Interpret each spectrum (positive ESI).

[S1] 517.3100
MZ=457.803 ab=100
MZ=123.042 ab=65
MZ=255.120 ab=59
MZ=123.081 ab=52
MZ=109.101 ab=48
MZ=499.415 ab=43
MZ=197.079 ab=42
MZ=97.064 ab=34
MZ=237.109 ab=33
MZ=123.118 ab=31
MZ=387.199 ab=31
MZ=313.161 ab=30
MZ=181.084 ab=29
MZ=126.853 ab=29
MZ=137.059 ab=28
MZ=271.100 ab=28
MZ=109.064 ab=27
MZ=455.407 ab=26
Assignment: Fragments with one fitting formula: 123.081 C8H11O+, 109.101 C8H13+. Formula: undetermined. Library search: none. RT = 449 s

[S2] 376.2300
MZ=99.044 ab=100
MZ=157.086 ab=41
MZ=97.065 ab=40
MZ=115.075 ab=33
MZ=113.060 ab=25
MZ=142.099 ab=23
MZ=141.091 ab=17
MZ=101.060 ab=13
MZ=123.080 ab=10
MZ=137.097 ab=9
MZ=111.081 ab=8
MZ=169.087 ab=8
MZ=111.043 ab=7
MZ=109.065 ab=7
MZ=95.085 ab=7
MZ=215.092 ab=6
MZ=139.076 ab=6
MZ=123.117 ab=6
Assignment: Ranked ion formulas (unconfirmed): C16H35NNaO7+, score 0.66. If right, neutral C16H35NO7, [M+Na]+. If C16H35NNaO7+: fragments: 157.086 C8H13O3+, 141.091 C8H13O2+, 139.076 C8H11O2+, 137.097 C9H13O+, 123.117 C9H15+, 123.080 C8H11O+, 115.075 C6H11O2+, 113.060 C6H9O2+, 111.081 C7H11O+, 111.043 C6H7O2+, 109.065 C7H9O+, 101.060 C5H9O2+, 99.044 C5H7O2+, 97.065 C6H9O+, 95.085 C7H11+. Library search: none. RT = 447 s

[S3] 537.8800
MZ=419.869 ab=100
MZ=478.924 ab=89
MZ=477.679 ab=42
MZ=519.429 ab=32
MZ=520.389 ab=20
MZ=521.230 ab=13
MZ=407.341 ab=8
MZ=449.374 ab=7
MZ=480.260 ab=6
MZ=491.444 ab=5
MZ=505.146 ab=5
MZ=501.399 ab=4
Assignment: Likely inorganic or metal-containing ion. A better scan would help confirm this. RT = 453 s

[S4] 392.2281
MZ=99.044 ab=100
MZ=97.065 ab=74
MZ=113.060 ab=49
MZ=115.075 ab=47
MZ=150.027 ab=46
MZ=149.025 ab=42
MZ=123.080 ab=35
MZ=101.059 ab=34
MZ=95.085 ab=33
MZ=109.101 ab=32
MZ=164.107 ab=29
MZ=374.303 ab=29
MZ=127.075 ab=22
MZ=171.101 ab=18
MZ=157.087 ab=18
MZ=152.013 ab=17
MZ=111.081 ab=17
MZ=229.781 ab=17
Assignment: Ion formula probably C18H34NO8+. A better scan would help confirm this. RT = 448 s.
Fragment ions: m/z 95.085 C7H11+; m/z 97.065 C6H9O+; m/z 99.044 C5H7O2+; m/z 101.059 C5H9O2+; m/z 109.101 C8H13+; m/z 111.081 C7H11O+; m/z 113.060 C6H9O2+; m/z 115.075 C6H11O2+; m/z 123.080 C8H11O+; m/z 127.075 C7H11O2+; m/z 164.107 C10H14NO+; m/z 171.101 C9H15O3+

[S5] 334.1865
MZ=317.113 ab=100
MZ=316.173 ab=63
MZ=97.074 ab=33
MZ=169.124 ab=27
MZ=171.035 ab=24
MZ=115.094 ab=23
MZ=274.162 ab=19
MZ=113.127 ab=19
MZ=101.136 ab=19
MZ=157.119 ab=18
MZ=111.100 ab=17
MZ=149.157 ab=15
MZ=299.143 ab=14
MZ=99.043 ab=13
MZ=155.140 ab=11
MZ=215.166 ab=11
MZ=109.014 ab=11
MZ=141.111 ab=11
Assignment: Ion formula probably C15H28NO7+. A better scan would help confirm this. RT = 463 s

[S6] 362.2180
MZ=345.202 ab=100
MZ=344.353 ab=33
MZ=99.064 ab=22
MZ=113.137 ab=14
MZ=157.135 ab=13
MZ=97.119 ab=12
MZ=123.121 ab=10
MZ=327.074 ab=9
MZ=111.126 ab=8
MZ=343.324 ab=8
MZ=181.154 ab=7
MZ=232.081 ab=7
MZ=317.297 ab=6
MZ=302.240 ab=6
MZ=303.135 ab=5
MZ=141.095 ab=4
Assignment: Ion formula probably C17H32NO7+. A better scan would help confirm this. RT = 453 s

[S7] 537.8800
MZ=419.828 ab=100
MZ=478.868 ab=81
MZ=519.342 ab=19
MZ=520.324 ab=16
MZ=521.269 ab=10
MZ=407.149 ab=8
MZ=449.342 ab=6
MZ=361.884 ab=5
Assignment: Likely inorganic or metal-containing ion. A better scan would help confirm this. RT = 475 s

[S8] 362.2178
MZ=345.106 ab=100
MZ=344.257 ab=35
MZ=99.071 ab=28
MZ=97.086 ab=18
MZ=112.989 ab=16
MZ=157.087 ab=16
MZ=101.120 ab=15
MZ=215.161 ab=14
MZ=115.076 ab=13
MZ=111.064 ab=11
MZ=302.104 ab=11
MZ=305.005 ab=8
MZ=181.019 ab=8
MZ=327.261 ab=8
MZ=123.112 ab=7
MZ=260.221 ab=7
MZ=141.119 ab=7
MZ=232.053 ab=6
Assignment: Ion formula probably C17H32NO7+. A better scan would help confirm this. RT = 464 s

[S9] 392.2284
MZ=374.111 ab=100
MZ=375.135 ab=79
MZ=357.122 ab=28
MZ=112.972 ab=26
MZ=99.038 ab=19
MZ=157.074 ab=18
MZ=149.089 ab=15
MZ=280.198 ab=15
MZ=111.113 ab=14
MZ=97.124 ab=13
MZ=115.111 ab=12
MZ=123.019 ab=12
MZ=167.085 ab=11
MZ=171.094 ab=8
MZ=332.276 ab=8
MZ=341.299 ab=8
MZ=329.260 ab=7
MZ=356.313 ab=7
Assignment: Ion formula probably C18H34NO8+. A better scan would help confirm this. RT = 460 s

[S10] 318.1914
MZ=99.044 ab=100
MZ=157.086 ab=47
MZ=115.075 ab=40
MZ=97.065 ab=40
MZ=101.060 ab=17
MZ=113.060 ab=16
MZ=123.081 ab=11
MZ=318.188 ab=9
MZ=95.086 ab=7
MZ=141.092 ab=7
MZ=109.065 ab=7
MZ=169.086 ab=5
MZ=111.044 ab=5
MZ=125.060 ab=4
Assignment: C15H28NO6+; most likely C15H24O6 as [M+NH4]+. No structure assigned. RT = 454 s.
Ranked candidates for C15H24O6 [M+NH4]+: CC=COC1C(C2COC(C)(C)O2)OC2OC(C)(C)OC21 (0.11); none of these (0.89)
Fragment ions: m/z 95.086 C7H11+; m/z 97.065 C6H9O+; m/z 99.044 C5H7O2+; m/z 101.060 C5H9O2+; m/z 109.065 C7H9O+; m/z 111.044 C6H7O2+; m/z 113.060 C6H9O2+; m/z 115.075 C6H11O2+; m/z 123.081 C8H11O+ loss of C7H17NO5; m/z 125.060 C7H9O2+ loss of C8H19NO4; m/z 141.092 C8H13O2+ loss of C7H15NO4; m/z 157.086 C8H13O3+ loss of C7H15NO3; m/z 169.086 C9H13O3+ loss of C6H15NO3; m/z 318.188 C15H28NO6+ precursor

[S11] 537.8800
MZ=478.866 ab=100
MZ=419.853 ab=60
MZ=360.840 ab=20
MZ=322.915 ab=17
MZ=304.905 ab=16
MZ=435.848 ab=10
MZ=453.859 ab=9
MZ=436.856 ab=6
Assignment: Likely inorganic or metal-containing ion. RT = 464 s

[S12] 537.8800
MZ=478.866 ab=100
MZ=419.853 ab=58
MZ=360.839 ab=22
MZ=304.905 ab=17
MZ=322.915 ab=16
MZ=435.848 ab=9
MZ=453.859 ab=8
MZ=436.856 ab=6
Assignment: Likely inorganic or metal-containing ion. RT = 475 s

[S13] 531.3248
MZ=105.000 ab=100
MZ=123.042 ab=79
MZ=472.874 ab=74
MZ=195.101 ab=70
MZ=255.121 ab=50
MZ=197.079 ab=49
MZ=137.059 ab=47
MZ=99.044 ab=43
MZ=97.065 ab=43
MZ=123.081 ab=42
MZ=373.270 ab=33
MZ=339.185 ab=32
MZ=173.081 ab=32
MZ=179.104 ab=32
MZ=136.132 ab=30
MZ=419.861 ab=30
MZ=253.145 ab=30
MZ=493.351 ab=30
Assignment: Fragments with one fitting formula: 99.044 C5H7O2+, 97.065 C6H9O+. Formula: undetermined. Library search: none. RT = 468 s

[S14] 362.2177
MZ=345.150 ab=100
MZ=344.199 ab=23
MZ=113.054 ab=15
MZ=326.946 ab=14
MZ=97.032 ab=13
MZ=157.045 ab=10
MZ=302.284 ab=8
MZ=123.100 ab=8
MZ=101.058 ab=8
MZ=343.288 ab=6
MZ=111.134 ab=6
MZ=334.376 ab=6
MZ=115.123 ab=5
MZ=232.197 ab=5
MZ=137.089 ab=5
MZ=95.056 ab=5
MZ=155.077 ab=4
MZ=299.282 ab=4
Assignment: Composition C17H32NO7+; not identified further. A better scan would help confirm this. RT = 441 s

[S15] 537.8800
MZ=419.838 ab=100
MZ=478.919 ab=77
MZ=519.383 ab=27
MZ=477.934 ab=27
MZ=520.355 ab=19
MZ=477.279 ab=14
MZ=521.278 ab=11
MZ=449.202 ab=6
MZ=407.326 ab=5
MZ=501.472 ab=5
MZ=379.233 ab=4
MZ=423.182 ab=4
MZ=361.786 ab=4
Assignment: Likely inorganic or metal-containing ion. A better scan would help confirm this. RT = 464 s

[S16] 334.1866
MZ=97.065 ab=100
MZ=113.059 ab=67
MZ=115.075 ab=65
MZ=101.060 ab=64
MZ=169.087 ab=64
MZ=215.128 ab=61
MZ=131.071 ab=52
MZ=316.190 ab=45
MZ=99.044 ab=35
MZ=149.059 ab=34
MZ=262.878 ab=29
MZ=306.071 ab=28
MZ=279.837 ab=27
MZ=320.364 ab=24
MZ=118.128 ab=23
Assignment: Ion formula probably C15H28NO7+. A better scan would help confirm this. RT = 452 s.
Fragment ions: m/z 97.065 C6H9O+; m/z 99.044 C5H7O2+; m/z 101.060 C5H9O2+; m/z 113.059 C6H9O2+; m/z 115.075 C6H11O2+; m/z 131.071 C6H11O3+; m/z 149.059 C9H9O2+ loss of C6H19NO5; m/z 169.087 C9H13O3+ loss of C6H15NO4; m/z 215.128 C11H19O4+ loss of C4H9NO3

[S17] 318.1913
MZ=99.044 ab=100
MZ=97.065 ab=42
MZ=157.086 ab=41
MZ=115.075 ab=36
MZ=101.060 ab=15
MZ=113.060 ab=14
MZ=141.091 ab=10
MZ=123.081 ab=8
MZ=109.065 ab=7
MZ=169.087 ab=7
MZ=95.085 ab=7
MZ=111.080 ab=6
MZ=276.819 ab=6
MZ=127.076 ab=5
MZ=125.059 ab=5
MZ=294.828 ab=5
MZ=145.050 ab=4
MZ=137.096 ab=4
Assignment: C15H28NO6+; most likely C15H24O6 as [M+NH4]+. No structure assigned. RT = 441 s.
Ranked candidates for C15H24O6 [M+NH4]+: CC=COC1C(C2COC(C)(C)O2)OC2OC(C)(C)OC21 (0.11); none of these (0.89)
Fragment ions: m/z 95.085 C7H11+; m/z 97.065 C6H9O+; m/z 99.044 C5H7O2+; m/z 101.060 C5H9O2+; m/z 109.065 C7H9O+; m/z 111.080 C7H11O+; m/z 113.060 C6H9O2+; m/z 115.075 C6H11O2+; m/z 123.081 C8H11O+ loss of C7H17NO5; m/z 125.059 C7H9O2+ loss of C8H19NO4; m/z 127.076 C7H11O2+ loss of C8H17NO4; m/z 137.096 C9H13O+ loss of C6H15NO5; m/z 141.091 C8H13O2+ loss of C7H15NO4; m/z 145.050 C6H9O4+ loss of C9H19NO2; m/z 157.086 C8H13O3+ loss of C7H15NO3

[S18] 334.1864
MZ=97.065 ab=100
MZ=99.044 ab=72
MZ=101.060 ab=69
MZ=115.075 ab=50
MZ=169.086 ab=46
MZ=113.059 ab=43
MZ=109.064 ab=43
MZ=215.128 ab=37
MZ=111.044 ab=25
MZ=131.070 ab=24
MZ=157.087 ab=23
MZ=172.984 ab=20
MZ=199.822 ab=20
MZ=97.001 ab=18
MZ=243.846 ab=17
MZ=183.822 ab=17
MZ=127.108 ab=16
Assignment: C15H28NO7+; most likely C15H24O7 as [M+NH4]+. No structure assigned. A better scan would help confirm this. RT = 476 s.
Fragment ions: m/z 97.065 C6H9O+; m/z 99.044 C5H7O2+; m/z 101.060 C5H9O2+; m/z 109.064 C7H9O+; m/z 111.044 C6H7O2+; m/z 113.059 C6H9O2+; m/z 115.075 C6H11O2+; m/z 131.070 C6H11O3+; m/z 157.087 C8H13O3+ loss of C7H15NO4; m/z 169.086 C9H13O3+ loss of C6H15NO4; m/z 215.128 C11H19O4+ loss of C4H9NO3

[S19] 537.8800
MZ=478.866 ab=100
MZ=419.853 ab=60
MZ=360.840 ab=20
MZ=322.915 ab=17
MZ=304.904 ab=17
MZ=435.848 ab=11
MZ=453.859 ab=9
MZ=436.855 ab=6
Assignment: Likely inorganic or metal-containing ion. RT = 453 s

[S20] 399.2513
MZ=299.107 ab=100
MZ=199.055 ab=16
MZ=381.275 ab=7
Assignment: Composition C18H40O7P+; not identified further. A better scan would help confirm this. Some main peaks are unassigned, so the spectrum may be mixed. RT = 472 s

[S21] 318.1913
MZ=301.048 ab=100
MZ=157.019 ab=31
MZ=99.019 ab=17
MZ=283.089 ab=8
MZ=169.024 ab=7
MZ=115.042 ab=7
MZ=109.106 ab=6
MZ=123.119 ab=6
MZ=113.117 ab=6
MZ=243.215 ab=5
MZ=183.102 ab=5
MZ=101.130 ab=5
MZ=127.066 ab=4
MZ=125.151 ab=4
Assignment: Composition C15H28NO6+; not identified further. A better scan would help confirm this. Some main peaks are unassigned, so the spectrum may be mixed. RT = 478 s

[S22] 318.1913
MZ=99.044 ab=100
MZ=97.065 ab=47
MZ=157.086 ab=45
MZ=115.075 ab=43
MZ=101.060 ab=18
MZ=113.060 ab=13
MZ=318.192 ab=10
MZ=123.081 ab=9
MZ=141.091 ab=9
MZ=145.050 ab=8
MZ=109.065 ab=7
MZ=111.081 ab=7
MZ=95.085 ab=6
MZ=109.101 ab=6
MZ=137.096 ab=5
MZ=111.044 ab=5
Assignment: C15H28NO6+; most likely C15H24O6 as [M+NH4]+. No structure assigned. RT = 477 s.
Ranked candidates for C15H24O6 [M+NH4]+: CC=COC1C(C2COC(C)(C)O2)OC2OC(C)(C)OC21 (0.11); none of these (0.89)
Fragment ions: m/z 95.085 C7H11+; m/z 97.065 C6H9O+; m/z 99.044 C5H7O2+; m/z 101.060 C5H9O2+; m/z 109.065 C7H9O+; m/z 109.101 C8H13+; m/z 111.044 C6H7O2+; m/z 111.081 C7H11O+; m/z 113.060 C6H9O2+; m/z 115.075 C6H11O2+; m/z 123.081 C8H11O+ loss of C7H17NO5; m/z 137.096 C9H13O+ loss of C6H15NO5; m/z 141.091 C8H13O2+ loss of C7H15NO4; m/z 145.050 C6H9O4+ loss of C9H19NO2; m/z 157.086 C8H13O3+ loss of C7H15NO3; m/z 318.192 C15H28NO6+ precursor

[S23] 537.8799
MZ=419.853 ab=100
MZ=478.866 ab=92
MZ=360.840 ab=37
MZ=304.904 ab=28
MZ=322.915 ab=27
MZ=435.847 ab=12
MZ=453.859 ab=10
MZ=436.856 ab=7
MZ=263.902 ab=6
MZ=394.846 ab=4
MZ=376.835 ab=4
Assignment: Likely inorganic or metal-containing ion. RT = 443 s

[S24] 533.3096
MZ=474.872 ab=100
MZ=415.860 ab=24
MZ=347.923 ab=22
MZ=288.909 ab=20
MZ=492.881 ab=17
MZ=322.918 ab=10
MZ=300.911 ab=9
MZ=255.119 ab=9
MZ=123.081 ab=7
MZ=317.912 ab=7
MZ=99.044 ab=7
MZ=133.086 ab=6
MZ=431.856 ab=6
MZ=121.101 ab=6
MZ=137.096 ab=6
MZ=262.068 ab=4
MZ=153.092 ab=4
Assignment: Ion formula probably C30H45O8+. A better scan would help confirm this. Some main peaks are unassigned, so the spectrum may be mixed. RT = 472 s

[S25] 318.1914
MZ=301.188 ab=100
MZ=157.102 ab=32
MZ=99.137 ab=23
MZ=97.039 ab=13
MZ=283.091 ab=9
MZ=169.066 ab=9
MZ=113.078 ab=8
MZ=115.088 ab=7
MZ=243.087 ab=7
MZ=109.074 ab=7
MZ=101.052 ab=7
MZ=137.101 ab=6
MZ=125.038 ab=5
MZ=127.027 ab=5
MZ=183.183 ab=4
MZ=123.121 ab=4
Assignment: Composition C15H28NO6+; not identified further. A better scan would help confirm this. RT = 455 s.
Fragment ions: m/z 157.102 C12H13+ loss of C3H15NO6; m/z 169.066 C12H9O+ loss of C3H19NO5

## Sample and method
Acquired on: LTQ Velos ETD
Run type: blank
Method: LC-MS/MS lipidomics positive mode
Project: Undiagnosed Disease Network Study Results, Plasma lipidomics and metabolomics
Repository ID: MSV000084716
